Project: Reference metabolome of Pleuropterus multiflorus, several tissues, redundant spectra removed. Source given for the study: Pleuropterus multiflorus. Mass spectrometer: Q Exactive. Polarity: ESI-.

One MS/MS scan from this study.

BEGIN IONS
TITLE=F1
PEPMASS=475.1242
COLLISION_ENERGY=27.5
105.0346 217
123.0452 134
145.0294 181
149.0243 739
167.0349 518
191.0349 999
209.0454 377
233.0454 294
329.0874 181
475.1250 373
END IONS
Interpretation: Tentatively CC(=O)c1c(O)cc(O)c(C2OC(CO)C(O)C(O)C2OC(=O)C=Cc2ccc(O)cc2)c1O (C23H24O11, [M-H]-).
Possible structures for C23H24O11 [M-H]- (probability): CC(=O)c1c(O)cc(O)c(C2OC(CO)C(O)C(O)C2OC(=O)C=Cc2ccc(O)cc2)c1O: 0.65; CC(=O)c1c(O)cc(O)cc1OC1OC(COC(=O)C=Cc2ccc(O)cc2)C(O)C(O)C1O: 0.04; other: 0.31
